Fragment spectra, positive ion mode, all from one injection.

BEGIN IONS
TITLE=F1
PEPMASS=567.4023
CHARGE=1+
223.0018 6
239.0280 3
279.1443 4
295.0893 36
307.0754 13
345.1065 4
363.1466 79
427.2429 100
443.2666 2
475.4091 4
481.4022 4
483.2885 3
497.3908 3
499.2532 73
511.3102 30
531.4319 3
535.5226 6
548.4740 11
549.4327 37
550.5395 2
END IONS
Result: The ion is C36H55O5+. A better scan would help confirm this. Much of the strong signal is not assigned to this ion. Retention 826 s.

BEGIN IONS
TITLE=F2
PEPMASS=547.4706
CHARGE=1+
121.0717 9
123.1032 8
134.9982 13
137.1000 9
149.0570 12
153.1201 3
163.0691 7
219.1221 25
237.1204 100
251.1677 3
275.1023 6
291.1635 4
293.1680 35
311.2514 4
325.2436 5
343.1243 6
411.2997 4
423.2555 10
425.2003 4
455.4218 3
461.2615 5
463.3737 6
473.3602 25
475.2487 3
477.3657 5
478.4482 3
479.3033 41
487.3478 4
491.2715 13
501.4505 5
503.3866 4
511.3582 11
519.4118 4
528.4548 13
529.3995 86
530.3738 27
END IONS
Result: The ion is C35H63O4+. A better scan would help confirm this. Much of the strong signal is not assigned to this ion. Retention 827 s.

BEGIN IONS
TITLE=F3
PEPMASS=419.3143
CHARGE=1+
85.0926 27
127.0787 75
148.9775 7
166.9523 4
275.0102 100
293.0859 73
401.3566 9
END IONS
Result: Best ion formula, uncertain: C26H43O4+. A better scan would help confirm this. Much of the strong signal is not assigned to this ion. Retention 828 s.

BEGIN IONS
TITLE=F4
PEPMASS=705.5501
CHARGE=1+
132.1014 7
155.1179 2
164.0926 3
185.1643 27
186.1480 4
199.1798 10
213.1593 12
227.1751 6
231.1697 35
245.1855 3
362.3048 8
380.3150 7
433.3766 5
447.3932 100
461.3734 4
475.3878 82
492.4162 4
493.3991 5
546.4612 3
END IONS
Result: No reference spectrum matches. Tentative formulas, best first: C38H78N2O7P+ 0.41. By mass alone: 132.1014 C6H14NO2+. Retention 828 s.

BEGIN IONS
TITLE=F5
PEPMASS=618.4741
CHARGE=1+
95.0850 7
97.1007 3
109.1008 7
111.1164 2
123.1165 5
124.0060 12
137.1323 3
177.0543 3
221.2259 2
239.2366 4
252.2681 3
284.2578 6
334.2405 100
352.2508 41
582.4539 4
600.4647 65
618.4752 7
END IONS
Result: Tentatively CCCCCCCCCCCC=CCCCCCCC(O)C(=O)NC(CS(=O)(=O)O)C(O)CCCCCCCCCC or a related isomer (C34H67NO6S, [M+H]+). Likely class: Fatty Acyls. Confidence 0.52. Retention 830 s.
Peak assignments: 618.4752 = precursor | 600.4647 = C34H66NO5S+ loss of H2O | 352.2508 = C17H38NO4S+ | 334.2405 = C17H36NO3S+ | 284.2578 = C17H34NO2+ | 124.0060 = C2H6NO3S+ | 123.1165 = C9H15+ | 109.1008 = C8H13+ | 95.0850 = C7H11+

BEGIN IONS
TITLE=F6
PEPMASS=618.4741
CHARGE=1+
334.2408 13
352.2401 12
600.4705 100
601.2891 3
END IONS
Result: The ion is C34H68NO6S+. A better scan would help confirm this. Retention 830 s.

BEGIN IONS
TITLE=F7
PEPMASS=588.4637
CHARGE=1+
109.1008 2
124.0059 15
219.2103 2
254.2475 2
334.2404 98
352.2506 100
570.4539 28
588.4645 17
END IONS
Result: Tentatively CCCCCCC=CCCCCCCCC(=O)NC(CS(=O)(=O)O)C(O)CCCCCCCCCCCCCC or a related isomer (C33H65NO5S, [M+H]+). Likely class: Fatty Acyls. Confidence 0.59. Retention 830 s.
Peak assignments: 588.4645 = precursor | 570.4539 = C33H64NO4S+ loss of H2O | 352.2506 = C17H38NO4S+ | 334.2404 = C17H36NO3S+ | 124.0059 = C2H6NO3S+
Possible structures for C33H65NO5S [M+H]+ (probability): CCCCCCC=CCCCCCCCC(=O)NC(CS(=O)(=O)O)C(O)CCCCCCCCCCCCCC: 59% | none of these: 41%

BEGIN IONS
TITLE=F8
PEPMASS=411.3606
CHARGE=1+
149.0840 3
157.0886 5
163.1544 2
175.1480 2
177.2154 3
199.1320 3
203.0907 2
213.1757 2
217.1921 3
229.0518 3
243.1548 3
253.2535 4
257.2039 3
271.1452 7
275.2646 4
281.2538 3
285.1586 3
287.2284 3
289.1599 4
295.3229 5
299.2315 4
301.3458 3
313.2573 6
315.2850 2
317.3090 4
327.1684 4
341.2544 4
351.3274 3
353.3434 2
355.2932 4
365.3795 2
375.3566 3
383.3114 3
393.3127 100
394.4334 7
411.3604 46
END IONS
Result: Best ion formula, uncertain: C29H47O+. A better scan would help confirm this. Much of the strong signal is not assigned to this ion. Retention 832 s.

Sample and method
Source given for the study: soil microbial community
Mass spectrometer: LTQ Orbitrap Velos Pro
Material: arid grassland soil
Treatment: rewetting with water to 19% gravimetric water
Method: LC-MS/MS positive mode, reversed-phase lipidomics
Time: 90 min after wet-up
Dataset: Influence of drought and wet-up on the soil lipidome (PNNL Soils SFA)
